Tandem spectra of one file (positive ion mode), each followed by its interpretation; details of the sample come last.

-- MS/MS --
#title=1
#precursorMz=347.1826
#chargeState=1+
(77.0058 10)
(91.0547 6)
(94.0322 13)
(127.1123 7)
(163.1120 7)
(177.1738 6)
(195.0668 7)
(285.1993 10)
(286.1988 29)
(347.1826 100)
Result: Best ion formula, uncertain: C18H28NaO5+. This scan alone may not settle the call. RT 302 s.

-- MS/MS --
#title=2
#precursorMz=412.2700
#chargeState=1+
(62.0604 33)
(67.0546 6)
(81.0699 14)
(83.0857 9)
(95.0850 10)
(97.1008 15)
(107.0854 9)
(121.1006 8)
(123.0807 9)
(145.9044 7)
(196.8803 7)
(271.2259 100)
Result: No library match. No confident formula. Low-mass fragments fit 123.0807 C8H11O+, 121.1006 C9H13+, 107.0854 C8H11+, 97.1008 C7H13+, 95.0850 C7H11+, 83.0857 C6H11+, 81.0699 C6H9+, 67.0546 C5H7+, 62.0604 C2H8NO+. RT 311 s.

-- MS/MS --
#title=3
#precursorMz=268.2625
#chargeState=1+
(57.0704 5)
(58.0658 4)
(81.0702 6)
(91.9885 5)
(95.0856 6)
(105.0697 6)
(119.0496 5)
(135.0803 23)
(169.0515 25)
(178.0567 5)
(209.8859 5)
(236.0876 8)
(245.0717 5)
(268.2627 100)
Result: Ion formula C17H34NO+; adduct and structure open. This scan alone may not settle the call. RT 332 s.

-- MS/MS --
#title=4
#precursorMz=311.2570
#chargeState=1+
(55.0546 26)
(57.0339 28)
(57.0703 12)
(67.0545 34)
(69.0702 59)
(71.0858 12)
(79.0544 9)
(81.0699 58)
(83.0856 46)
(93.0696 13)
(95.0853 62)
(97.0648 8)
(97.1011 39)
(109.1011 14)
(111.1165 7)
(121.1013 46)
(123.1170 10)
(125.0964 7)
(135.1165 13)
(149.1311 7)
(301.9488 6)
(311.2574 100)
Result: C19H35O3+; most likely C19H36O4 as [M+H-H2O]+. No structure assigned. Likely class: Glycerolipids. Estimated probability 0.88. RT 339 s.
Peak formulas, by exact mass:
- 311.2574: precursor
- 135.1165: C10H15+ (loss of C9H20O3)
- 125.0964: C8H13O+ (loss of C11H22O2)
- 123.1170: C9H15+ (loss of C10H20O3)
- 121.1013: C9H13+ (loss of C10H22O3)
- 111.1165: C8H15+
- 109.1011: C8H13+
- 97.1011: C7H13+
- 97.0648: C6H9O+
- 95.0853: C7H11+
- 93.0696: C7H9+
- 83.0856: C6H11+
- 81.0699: C6H9+
- 79.0544: C6H7+
- 71.0858: C5H11+
- 69.0702: C5H9+
- 67.0545: C5H7+
- 57.0703: C4H9+
- 57.0339: C3H5O+
- 55.0546: C4H7+

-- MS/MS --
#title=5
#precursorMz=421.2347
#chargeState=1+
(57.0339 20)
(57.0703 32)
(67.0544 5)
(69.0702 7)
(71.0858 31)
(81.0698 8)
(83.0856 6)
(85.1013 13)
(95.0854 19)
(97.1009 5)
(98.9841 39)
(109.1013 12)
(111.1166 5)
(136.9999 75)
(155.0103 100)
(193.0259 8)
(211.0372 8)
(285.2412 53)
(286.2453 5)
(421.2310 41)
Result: Probably LPG 14:0, C20H41O9P, as [M+H-2H2O]+. Estimated probability 0.75. RT 345 s.
Peak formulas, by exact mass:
- 421.2310: precursor
- 285.2412: C17H33O3+ (loss of C3H5O4P)
- 211.0372: C6H12O6P+
- 193.0259: C6H10O5P+
- 155.0103: C3H8O5P+
- 136.9999: C3H6O4P+
- 111.1166: C8H15+
- 109.1013: C8H13+
- 98.9841: H4O4P+
- 97.1009: C7H13+
- 95.0854: C7H11+
- 85.1013: C6H13+
- 83.0856: C6H11+
- 81.0698: C6H9+
- 71.0858: C5H11+
- 69.0702: C5H9+
- 67.0544: C5H7+
- 57.0703: C4H9+
- 57.0339: C3H5O+

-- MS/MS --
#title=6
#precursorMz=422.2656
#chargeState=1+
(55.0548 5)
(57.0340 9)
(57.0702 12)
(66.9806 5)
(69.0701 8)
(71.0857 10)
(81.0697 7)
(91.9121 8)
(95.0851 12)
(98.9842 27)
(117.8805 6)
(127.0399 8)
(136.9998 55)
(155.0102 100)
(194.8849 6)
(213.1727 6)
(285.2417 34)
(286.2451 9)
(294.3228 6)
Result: Best ion formula, uncertain: C20H41NO6P+. Estimated probability 0.74. RT 346 s.
Peak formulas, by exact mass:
- 285.2417: C17H33O3+ (loss of C3H8NO3P)
- 155.0102: C3H8O5P+
- 136.9998: C3H6O4P+
- 98.9842: H4O4P+
- 95.0851: C7H11+
- 81.0697: C6H9+
- 71.0857: C5H11+
- 69.0701: C5H9+
- 57.0702: C4H9+
- 57.0340: C3H5O+
- 55.0548: C4H7+
Candidates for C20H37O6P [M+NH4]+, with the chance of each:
- CCCCCCC1CC1CCCCCCCC(=O)OCC1COP(=O)(O)O1: 0.21
- something else: 0.79

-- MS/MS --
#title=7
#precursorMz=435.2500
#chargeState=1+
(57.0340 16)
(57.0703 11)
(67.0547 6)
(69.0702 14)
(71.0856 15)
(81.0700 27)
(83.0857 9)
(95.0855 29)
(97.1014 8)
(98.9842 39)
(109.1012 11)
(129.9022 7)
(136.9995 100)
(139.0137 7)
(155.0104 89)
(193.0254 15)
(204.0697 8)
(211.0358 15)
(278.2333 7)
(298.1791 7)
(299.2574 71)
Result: Tentatively the lipid LPG 15:0 (C21H43O9P, [M+H-2H2O]+). Estimated probability 0.63. RT 359 s.
Peak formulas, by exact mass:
- 299.2574: C18H35O3+ (loss of C3H5O4P)
- 211.0358: C6H12O6P+
- 193.0254: C6H10O5P+
- 155.0104: C3H8O5P+
- 136.9995: C3H6O4P+
- 109.1012: C8H13+
- 98.9842: H4O4P+
- 97.1014: C7H13+
- 95.0855: C7H11+
- 83.0857: C6H11+
- 81.0700: C6H9+
- 71.0856: C5H11+
- 69.0702: C5H9+
- 67.0547: C5H7+
- 57.0703: C4H9+
- 57.0340: C3H5O+

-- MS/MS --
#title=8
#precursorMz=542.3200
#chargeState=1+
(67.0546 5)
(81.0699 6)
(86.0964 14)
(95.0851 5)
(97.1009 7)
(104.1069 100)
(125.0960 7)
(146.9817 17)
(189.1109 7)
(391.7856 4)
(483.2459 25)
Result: C26H50NNaO7P+; most likely C26H50NO7P as [M+Na]+. No structure assigned. Likely class: Glycerophospholipids. Estimated probability 0.95. RT 360 s.
Peak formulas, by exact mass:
- 146.9817: C2H5NaO4P+
- 125.0960: C8H13O+
- 104.1069: C5H14NO+
- 97.1009: C7H13+
- 95.0851: C7H11+
- 86.0964: C5H12N+
- 81.0699: C6H9+
- 67.0546: C5H7+

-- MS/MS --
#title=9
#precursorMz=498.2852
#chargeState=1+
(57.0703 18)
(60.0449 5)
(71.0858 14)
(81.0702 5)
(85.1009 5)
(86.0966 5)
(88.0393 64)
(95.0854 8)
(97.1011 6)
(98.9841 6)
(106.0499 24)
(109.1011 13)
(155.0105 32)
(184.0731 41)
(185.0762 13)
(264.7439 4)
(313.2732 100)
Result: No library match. Formula candidates: C24H45NNaO6S+ (87% of fragment height). Low-mass fragments fit 109.1011 C8H13+, 106.0499 C3H8NO3+, 97.1011 C7H13+, 95.0854 C7H11+, 88.0393 C3H6NO2+, 81.0702 C6H9+, 71.0858 C5H11+, 57.0703 C4H9+. RT 365 s.

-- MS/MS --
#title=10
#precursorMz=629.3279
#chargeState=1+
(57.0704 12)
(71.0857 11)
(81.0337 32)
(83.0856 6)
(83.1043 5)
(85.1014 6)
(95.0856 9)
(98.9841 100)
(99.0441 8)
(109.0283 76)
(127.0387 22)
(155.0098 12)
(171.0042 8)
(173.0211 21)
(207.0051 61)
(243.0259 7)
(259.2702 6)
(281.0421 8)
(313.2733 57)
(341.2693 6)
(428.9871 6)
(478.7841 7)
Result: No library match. Formula candidates: C28H54O13P+ (84% of fragment height); C33H50NaO10+ (84% of fragment height). If right, neutral C28H53O13P, [M+H]+. Assuming C28H54O13P+: fragments: 341.2693 C20H37O4+, 313.2733 C19H37O3+, 281.0421 C9H14O8P+, 243.0259 C6H12O8P+, 207.0051 C6H8O6P+, 173.0211 C3H10O6P+, 171.0042 C3H8O6P+, 155.0098 C3H8O5P+, 127.0387 C6H7O3+, 109.0283 C6H5O2+, 99.0441 C5H7O2+, 98.9841 H4O4P+, 95.0856 C7H11+, 85.1014 C6H13+, 83.0856 C6H11+, 81.0337 C5H5O+, 71.0857 C5H11+, 57.0704 C4H9+. RT 369 s.

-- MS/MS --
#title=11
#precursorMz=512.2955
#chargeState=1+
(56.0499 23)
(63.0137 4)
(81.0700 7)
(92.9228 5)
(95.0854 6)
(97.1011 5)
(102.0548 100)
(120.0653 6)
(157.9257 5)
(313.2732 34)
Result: C23H47NO9P+; most likely C23H46NO9P as [M+H]+. No structure assigned. Likely class: Glycerophospholipids. Estimated probability 0.94. RT 370 s.
Peak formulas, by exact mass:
- 313.2732: C19H37O3+ (loss of C4H10NO6P)
- 120.0653: C4H10NO3+
- 102.0548: C4H8NO2+
- 97.1011: C7H13+
- 95.0854: C7H11+
- 81.0700: C6H9+
- 56.0499: C3H6N+
Candidates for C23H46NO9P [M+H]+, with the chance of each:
- CCCCCCCCCCCCCCCC(=O)OCC(O)COP(=O)(O)OC(C)C(N)C(=O)O: 0.28
- something else: 0.72

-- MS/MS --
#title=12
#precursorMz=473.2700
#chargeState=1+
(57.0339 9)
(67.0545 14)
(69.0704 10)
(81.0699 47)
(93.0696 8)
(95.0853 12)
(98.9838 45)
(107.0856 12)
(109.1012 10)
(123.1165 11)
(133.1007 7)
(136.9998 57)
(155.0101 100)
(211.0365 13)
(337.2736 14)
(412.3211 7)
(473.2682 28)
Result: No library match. No confident formula. Low-mass fragments fit 133.1007 C10H13+, 123.1165 C9H15+, 109.1012 C8H13+, 107.0856 C8H11+, 95.0853 C7H11+, 93.0696 C7H9+, 81.0699 C6H9+, 69.0704 C5H9+, 67.0545 C5H7+, 57.0339 C3H5O+. RT 371 s.

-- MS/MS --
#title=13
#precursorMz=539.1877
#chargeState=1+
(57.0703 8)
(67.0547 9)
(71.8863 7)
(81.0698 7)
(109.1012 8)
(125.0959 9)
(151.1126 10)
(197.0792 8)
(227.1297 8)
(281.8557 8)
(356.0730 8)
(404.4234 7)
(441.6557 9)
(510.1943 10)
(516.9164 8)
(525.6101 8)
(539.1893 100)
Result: C27H32NaO10+; most likely C27H32O10 as [M+Na]+. No structure assigned. Another ion of the same compound would help confirm this. Estimated probability 0.87. RT 374 s.
Peak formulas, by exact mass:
- 539.1893: precursor
- 356.0730: C15H16O10+•
- 197.0792: C8H14NaO4+
- 151.1126: C10H15O+
- 125.0959: C8H13O+
- 109.1012: C8H13+
- 81.0698: C6H9+
- 67.0547: C5H7+
- 57.0703: C4H9+

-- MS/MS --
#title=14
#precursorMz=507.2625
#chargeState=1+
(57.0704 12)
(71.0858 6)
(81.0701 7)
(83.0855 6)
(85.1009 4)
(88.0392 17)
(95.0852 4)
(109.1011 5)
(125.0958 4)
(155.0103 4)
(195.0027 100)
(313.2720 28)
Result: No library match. No confident formula. Low-mass fragments fit 88.0392 C3H6NO2+, 83.0855 C6H11+, 81.0701 C6H9+, 71.0858 C5H11+. RT 377 s.

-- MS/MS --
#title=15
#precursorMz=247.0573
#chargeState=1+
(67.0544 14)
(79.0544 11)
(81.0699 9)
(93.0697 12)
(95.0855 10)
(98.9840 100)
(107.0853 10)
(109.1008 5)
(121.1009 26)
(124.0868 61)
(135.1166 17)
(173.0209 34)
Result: C6H16O8P+; most likely C6H15O8P as [M+H]+. No structure assigned. Estimated probability 0.82. RT 383 s.
Peak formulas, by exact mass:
- 173.0209: C3H10O6P+ (loss of C3H6O2)
- 98.9840: H4O4P+ (loss of C6H12O4)
- 81.0699: C6H9+ (loss of H7O8P)
- 79.0544: C6H7+ (loss of H9O8P)
- 67.0544: C5H7+ (loss of CH9O8P)
Candidates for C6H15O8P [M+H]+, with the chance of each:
- glycero-3-phospho-(1'-glycerol), O=P(O)(OCC(O)CO)OCC(O)CO: 0.49
- bis(1,3-dihydroxypropan-2-yl) hydrogen phosphate, O=P(O)(OC(CO)CO)OC(CO)CO: 0.15
- something else: 0.36

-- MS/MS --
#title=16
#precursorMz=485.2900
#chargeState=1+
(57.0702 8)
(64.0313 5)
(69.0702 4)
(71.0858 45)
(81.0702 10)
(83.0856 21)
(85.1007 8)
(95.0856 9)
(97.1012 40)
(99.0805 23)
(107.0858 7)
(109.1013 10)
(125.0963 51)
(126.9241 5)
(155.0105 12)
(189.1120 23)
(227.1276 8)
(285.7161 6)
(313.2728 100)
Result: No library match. Formula candidates: C29H41O6+ (87% of fragment height). Low-mass fragments fit 125.0963 C8H13O+, 109.1013 C8H13+, 107.0858 C8H11+, 99.0805 C6H11O+, 97.1012 C7H13+, 95.0856 C7H11+, 85.1007 C6H13+, 83.0856 C6H11+, 81.0702 C6H9+, 71.0858 C5H11+, 57.0702 C4H9+. RT 385 s.

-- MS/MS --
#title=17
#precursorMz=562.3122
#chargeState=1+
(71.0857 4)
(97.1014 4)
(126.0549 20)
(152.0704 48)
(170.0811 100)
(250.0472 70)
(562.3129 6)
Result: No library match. Formula candidates: C27H49NO9P+ (88% of fragment height); C30H48N3O3S2+ (88% of fragment height). If right, neutral C27H48NO9P, [M+H]+. Assuming C27H49NO9P+: fragment formulas: 250.0472 C8H13NO6P+, 170.0811 C8H12NO3+, 152.0704 C8H10NO2+, 126.0549 C6H8NO2+, 97.1014 C7H13+, 71.0857 C5H11+. RT 387 s.

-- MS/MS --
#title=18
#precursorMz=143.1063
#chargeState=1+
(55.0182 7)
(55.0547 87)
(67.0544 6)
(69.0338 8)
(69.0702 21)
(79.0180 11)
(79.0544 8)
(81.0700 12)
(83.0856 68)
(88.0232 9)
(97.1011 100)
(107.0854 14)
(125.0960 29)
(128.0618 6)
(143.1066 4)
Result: Tentatively gamma-Octanolactone, CCCCC1CCC(=O)O1 or a related isomer (C8H14O2, [M+H]+). Likely class: Lactones. Estimated probability 0.66. RT 420 s.
Peak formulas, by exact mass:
- 143.1066: precursor
- 125.0960: C8H13O+ (loss of H2O)
- 107.0854: C8H11+ (loss of 2 H2O)
- 97.1011: C7H13+ (loss of CH2O2)
- 83.0856: C6H11+ (loss of C2H4O2)
- 81.0700: C6H9+ (loss of C2H6O2)
- 79.0544: C6H7+ (loss of C2H8O2)
- 69.0702: C5H9+ (loss of C3H6O2)
- 69.0338: C4H5O+ (loss of C4H10O)
- 67.0544: C5H7+ (loss of C3H8O2)
- 55.0547: C4H7+ (loss of C4H8O2)
- 55.0182: C3H3O+ (loss of C5H12O)
Candidates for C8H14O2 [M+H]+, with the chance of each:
- gamma-Octanolactone, CCCCC1CCC(=O)O1: 0.49
- CCCC1CCCC(=O)O1: 0.17
- something else: 0.34

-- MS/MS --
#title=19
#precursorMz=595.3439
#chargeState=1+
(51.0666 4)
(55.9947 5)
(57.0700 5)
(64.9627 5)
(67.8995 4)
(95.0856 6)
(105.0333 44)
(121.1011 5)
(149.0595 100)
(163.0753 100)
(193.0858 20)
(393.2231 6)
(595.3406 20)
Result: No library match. Formula candidates: C30H52NaO10+ (83% of fragment height). If right, neutral C30H52O10, [M+Na]+. Assuming C30H52NaO10+: main product ions: 393.2231 C20H34NaO6+, 193.0858 C11H13O3+, 163.0753 C10H11O2+, 149.0595 C9H9O2+, 121.1011 C9H13+, 105.0333 C7H5O+, 95.0856 C7H11+, 57.0700 C4H9+. RT 421 s.

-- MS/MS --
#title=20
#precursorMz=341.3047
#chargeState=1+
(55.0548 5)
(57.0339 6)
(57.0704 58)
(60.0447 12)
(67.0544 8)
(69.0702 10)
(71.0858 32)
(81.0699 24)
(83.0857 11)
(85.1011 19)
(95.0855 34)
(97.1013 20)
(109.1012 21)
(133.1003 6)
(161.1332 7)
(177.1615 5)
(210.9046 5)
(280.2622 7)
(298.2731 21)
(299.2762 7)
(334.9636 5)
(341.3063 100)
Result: Probably MG 18:0, C21H42O4, as [M+H-H2O]+. Estimated probability 0.88. RT 435 s.
Peak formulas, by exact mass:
- 341.3063: precursor
- 161.1332: C12H17+ (loss of C9H24O3)
- 133.1003: C10H13+
- 109.1012: C8H13+
- 97.1013: C7H13+
- 95.0855: C7H11+
- 85.1011: C6H13+
- 83.0857: C6H11+
- 81.0699: C6H9+
- 71.0858: C5H11+
- 69.0702: C5H9+
- 67.0544: C5H7+
- 57.0704: C4H9+
- 57.0339: C3H5O+
- 55.0548: C4H7+

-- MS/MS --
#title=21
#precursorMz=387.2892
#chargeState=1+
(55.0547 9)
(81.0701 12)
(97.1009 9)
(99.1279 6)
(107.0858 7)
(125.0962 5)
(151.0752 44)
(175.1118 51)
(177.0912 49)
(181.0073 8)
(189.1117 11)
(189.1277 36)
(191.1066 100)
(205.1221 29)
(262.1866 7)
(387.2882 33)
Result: Best ion formula, uncertain: C25H39O3+. Estimated probability 0.89. RT 443 s.
Peak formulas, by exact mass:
- 387.2882: precursor
- 205.1221: C13H17O2+ (loss of C12H22O)
- 191.1066: C12H15O2+ (loss of C13H24O)
- 189.1277: C13H17O+ (loss of C12H22O2)
- 177.0912: C11H13O2+
- 175.1118: C12H15O+
- 151.0752: C9H11O2+
- 125.0962: C8H13O+
- 107.0858: C8H11+
- 97.1009: C7H13+
- 81.0701: C6H9+
- 55.0547: C4H7+
Candidates, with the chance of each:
- 11'-Carboxy-gamma-chromanol, Cc1c(O)cc2c(c1C)OC(C)(CCCC(C)CCCC(C)CCC(=O)O)CC2 as [M+H-H2O]+: 0.25
- CC(=O)C(C)CCCC(C)=CCCC1(C)CCc2c(C)c(O)c(C)c(C)c2O1 as [M+H]+: 0.06
- something else: 0.69

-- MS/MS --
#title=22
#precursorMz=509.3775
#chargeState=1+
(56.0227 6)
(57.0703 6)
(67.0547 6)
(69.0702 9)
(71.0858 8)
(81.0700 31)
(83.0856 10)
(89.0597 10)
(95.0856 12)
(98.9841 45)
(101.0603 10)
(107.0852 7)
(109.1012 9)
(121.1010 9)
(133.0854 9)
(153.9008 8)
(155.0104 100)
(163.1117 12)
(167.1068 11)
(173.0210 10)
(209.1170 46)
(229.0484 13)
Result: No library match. No confident formula. Low-mass fragments fit 167.1068 C10H15O2+, 163.1117 C11H15O+, 133.0854 C6H13O3+, 121.1010 C9H13+, 109.1012 C8H13+, 107.0852 C8H11+, 95.0856 C7H11+, 89.0597 C4H9O2+, 83.0856 C6H11+, 81.0700 C6H9+, 71.0858 C5H11+, 69.0702 C5H9+, 67.0547 C5H7+, 57.0703 C4H9+. RT 448 s.

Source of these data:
Organism: Homo sapiens
Mass spectrometer: Q Exactive
Study design: Human stool metabolomics from healthy adults sampled at baseline and during sleep restriction or sleep loss. Samples were collected at two visits, with repeated injections of each sample. Blanks, wash runs and a standard mix serve as controls.
Extract: ethanol-water (9:1)
Time: visit 2
Treatment: sleep restriction/sleep loss
Material: stool
Method: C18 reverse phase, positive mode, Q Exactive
Study: ONR Primary - Stool
Repository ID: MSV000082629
